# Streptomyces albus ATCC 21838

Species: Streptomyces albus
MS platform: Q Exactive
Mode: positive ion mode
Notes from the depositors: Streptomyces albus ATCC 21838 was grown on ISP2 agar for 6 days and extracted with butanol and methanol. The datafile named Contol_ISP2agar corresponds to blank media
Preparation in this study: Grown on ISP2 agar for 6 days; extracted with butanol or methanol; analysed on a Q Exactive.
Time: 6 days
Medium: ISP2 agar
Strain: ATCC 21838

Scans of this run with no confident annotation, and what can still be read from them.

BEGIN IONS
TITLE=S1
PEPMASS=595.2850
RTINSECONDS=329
595.2845 16 C25H49NaO12P+ (precursor)
577.2777 3
433.2322 22 C19H39NaO7P+
415.2215 64 C19H37NaO6P+
357.0506 8
353.2644 5
313.2734 100 C19H37O3+
283.0188 86 C6H13NaO9P+
265.0082 37 C6H11NaO8P+
249.1840 7 C14H26NaO2+
203.0527 15 C6H12NaO6+
195.0033 5 C3H9NaO6P+
191.1428 6 C13H19O+
176.9922 18 C3H7NaO5P+
165.1272 6 C11H17O+
163.1113 6 C11H15O+
153.1274 7 C10H17O+
120.9666 4
109.1013 6 C8H13+
95.0859 7 C7H11+
END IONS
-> Likely the lipid LPI 16:0 (C25H49O12P, [M+Na]+). Estimated probability 0.82.

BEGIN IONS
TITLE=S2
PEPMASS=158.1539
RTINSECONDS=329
158.1538 100 C9H20NO+ (precursor)
153.9432 1
125.0026 5
106.9924 7
102.0918 26 C5H12NO+ (C4H8 lost)
97.0081 1
END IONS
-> C9H20NO+; most likely C9H19NO as [M+H]+. No structure assigned. Estimated probability 0.81.

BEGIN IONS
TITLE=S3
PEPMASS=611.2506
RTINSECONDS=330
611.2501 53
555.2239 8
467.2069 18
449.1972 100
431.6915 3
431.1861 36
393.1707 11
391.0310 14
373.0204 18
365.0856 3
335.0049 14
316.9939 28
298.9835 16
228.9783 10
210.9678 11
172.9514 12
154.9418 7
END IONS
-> Tentative formulas, best first: C28H44NaO11S+ (score 0.08, explains 95%).

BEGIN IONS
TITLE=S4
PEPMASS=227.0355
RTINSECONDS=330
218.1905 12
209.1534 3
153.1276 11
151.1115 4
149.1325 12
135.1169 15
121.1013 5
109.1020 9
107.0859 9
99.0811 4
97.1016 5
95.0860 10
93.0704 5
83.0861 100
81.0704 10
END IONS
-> Not annotated.

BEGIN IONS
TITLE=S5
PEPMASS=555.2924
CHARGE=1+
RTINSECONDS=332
447.3471 4
313.2733 51 C19H37O3+
155.0102 100 C3H8O5P+
123.1170 5 C9H15+
109.1014 13 C8H13+
109.0286 5 C6H5O2+
98.9845 19 H4O4P+
97.1015 8 C7H13+
95.0860 16 C7H11+
85.1016 4 C6H13+
83.0861 11 C6H11+
81.0705 10 C6H9+
END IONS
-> Likely the lipid LPI 16:0 (C25H49O12P, [M+H-H2O]+). Estimated probability 0.82.

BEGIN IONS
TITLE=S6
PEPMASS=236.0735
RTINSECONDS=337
236.0737 100 C12H14NO2S+ (precursor)
221.0495 5
218.1908 3
213.0112 1
212.7597 1
206.0268 11 C10H8NO2S+ (C2H6 lost)
203.0396 13 C11H9NOS+•
192.0481 1 C10H10NOS+ (C2H4O lost)
187.0625 1
END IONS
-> Ion formula probably C12H14NO2S+. Estimated probability 0.71.

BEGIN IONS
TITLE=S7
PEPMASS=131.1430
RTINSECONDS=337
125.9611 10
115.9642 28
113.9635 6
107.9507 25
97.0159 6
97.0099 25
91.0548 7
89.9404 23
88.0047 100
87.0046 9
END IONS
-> Ion formula probably C8H19O+. Some main peaks are unassigned, so the spectrum may be mixed.

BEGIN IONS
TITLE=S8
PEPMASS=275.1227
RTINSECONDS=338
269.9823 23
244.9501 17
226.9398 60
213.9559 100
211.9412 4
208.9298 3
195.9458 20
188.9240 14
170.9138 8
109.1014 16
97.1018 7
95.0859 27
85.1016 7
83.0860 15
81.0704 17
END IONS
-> By mass alone: 109.1014 C8H13+, 97.1018 C7H13+, 95.0859 C7H11+, 85.1016 C6H13+, 83.0860 C6H11+, 81.0704 C6H9+.

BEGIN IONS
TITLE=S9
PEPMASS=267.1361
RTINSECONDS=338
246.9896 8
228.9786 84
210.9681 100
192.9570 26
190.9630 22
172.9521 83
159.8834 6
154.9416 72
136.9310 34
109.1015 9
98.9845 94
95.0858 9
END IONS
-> By mass alone: 109.1015 C8H13+, 95.0858 C7H11+.

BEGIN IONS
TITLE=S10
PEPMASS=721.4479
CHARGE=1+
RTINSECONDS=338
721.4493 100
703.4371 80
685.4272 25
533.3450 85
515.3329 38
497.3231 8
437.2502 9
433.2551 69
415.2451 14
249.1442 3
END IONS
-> Neutral losses: H2O to 703.4371, 2 H2O to 685.4272. Tentative formulas, best first: C35H65N2O13+ (score 0.70, explains 97%). If right, neutral C35H64N2O13, [M+H]+. Under C35H65N2O13+: fragment formulas: 703.4371 C35H63N2O12+, 685.4272 C35H61N2O11+, 533.3450 C26H49N2O9+, 515.3329 C26H47N2O8+, 497.3231 C26H45N2O7+, 437.2502 C19H37N2O9+, 433.2551 C20H37N2O8+, 415.2451 C20H35N2O7+.

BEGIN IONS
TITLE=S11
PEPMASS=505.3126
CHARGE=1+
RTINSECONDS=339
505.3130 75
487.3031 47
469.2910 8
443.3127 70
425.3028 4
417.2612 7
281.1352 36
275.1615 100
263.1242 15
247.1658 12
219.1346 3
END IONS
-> Neutral losses: H2O to 487.3031. Tentative formulas, best first: C24H45N2O9+ (score 0.59, explains 95%). If right, neutral C24H44N2O9, [M+H]+. Under C24H45N2O9+: assigned ions: 487.3031 C24H43N2O8+, 469.2910 C24H41N2O7+, 443.3127 C23H43N2O6+, 417.2612 C20H37N2O7+, 281.1352 C10H21N2O7+, 275.1615 C12H23N2O5+, 263.1242 C10H19N2O6+, 247.1658 C11H23N2O4+.

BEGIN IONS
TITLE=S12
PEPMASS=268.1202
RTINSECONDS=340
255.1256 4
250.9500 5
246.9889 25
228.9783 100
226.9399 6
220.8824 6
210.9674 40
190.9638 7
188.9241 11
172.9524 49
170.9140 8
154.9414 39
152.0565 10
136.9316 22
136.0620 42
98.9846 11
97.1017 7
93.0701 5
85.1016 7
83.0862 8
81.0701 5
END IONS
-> By mass alone: 136.0620 C5H6N5+, 97.1017 C7H13+, 85.1016 C6H13+, 83.0862 C6H11+.

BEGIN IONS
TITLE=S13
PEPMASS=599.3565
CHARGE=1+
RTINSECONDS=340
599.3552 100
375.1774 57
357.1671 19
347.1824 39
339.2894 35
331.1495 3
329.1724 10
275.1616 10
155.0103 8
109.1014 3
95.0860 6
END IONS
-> By mass alone: 95.0860 C7H11+. Tentative formulas, best first: C33H52NaO8+ (score 0.17, explains 94%).

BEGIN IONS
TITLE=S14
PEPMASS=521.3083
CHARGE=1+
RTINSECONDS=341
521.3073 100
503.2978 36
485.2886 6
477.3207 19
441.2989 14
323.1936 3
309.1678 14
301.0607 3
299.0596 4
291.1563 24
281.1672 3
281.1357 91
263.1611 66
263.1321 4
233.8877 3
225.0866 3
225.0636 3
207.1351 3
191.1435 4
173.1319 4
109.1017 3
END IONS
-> Neutral losses: H2O to 503.2978, CO2 to 477.3207.

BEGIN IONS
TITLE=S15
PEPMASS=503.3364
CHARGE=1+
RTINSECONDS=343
459.3473 33 C29H47O4+ (CO2 lost)
441.3367 51 C29H45O3+ (CH2O3 lost)
359.2587 54 C23H35O3+
209.1532 93 C13H21O2+
191.1430 100 C13H19O+
181.1586 36 C12H21O+
173.1324 29 C13H17+
163.1480 87 C12H19+
153.1272 74 C10H17O+
151.1116 32 C10H15O+
149.1329 47 C11H17+
135.1167 65 C10H15+
135.0806 54 C9H11O+
123.1170 28 C9H15+
121.1015 56 C9H13+
111.0806 31 C7H11O+
109.1015 30 C8H13+
107.0858 48 C8H11+
97.0652 30 C6H9O+
95.0860 49 C7H11+
93.0705 28 C7H9+
81.0704 27 C6H9+
END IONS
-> Ion formula probably C30H47O6+. This spectrum alone may not be enough to confirm it. Estimated probability 0.58.

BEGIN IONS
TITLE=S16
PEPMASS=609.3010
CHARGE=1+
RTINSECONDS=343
609.2971 26 C26H51NaO12P+ (precursor)
447.2482 26 C20H41NaO7P+
429.2378 73 C20H39NaO6P+
429.1837 4
367.2827 9 C20H40NaO4+
357.0519 9
327.2893 100 C20H39O3+
327.2510 4 C17H36NaO4+
283.0187 89 C6H13NaO9P+
265.0078 42 C6H11NaO8P+
203.0534 19 C6H12NaO6+
195.0032 3
176.9915 18
123.1172 3
120.9662 8
95.0860 5 C7H11+
END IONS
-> C26H51NaO12P+; most likely C26H51O12P as [M+Na]+. No structure assigned. Likely class: Glycerophospholipids. Estimated probability 0.98.

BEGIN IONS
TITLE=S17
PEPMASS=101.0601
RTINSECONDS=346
101.0602 50 C5H9O2+ (precursor)
98.0077 12
90.0012 6
89.0025 35
84.0893 6
83.0497 100 C5H7O+ (H2O lost)
END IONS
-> C5H9O2+; most likely C5H8O2 as [M+H]+. No structure assigned. Estimated probability 0.87.
Candidates for C5H8O2 [M+H]+, with the chance of each: 14% Glutaraldehyde, O=CCCCC=O; 3% 3,3-Dimethylacrylic acid, CC(C)=CC(=O)O; 83% something else

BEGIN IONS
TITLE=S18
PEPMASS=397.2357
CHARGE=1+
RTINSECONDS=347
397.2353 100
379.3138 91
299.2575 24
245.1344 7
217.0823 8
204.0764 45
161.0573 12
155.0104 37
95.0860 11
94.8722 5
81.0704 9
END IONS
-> By mass alone: 95.0860 C7H11+, 81.0704 C6H9+.

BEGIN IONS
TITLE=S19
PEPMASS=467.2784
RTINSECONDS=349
313.2734 100 C19H37O3+
155.0104 57 C3H8O5P+
136.9998 3
123.1174 5 C9H15+
109.1018 13 C8H13+
98.9845 10 H4O4P+
97.1017 8 C7H13+
95.0861 23 C7H11+
85.1017 3
83.0860 8 C6H11+
81.0706 12 C6H9+
END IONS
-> Ion formula probably C22H44O8P+. Estimated probability 0.68.

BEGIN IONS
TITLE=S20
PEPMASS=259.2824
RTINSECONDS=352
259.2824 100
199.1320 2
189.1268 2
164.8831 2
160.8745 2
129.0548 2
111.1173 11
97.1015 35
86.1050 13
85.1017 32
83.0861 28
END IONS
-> No annotation.

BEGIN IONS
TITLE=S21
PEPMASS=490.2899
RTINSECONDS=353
447.2481 100 C20H41NaO7P+ (C2H5N lost)
429.2373 22 C20H39NaO6P+ (C2H7NO lost)
367.2808 6
327.2892 37 C20H39O3+
195.0028 7 C3H9NaO6P+
120.9665 12
END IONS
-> Tentatively the lipid LPE 17:0 (C22H46NO7P, [M+Na]+). Estimated probability 0.97.

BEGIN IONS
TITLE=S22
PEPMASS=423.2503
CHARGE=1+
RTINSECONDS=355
325.2735 65 C20H37O3+ (H3PO4 lost)
251.2363 20
233.2258 12
173.0215 5 C3H10O6P+
155.0103 100 C3H8O5P+
151.1480 3
149.1327 10 C11H17+
137.1325 7 C10H17+
135.1169 13 C10H15+
123.1166 8 C9H15+
121.1012 16 C9H13+
111.1171 9 C8H15+
109.1013 14 C8H13+
98.9847 26 H4O4P+
97.1016 14 C7H13+
95.0859 25 C7H11+
83.0862 15 C6H11+
81.0704 22 C6H9+
END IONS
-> Tentatively the lipid LPA 17:1 (C20H39O7P, [M+H]+). Estimated probability 0.54.
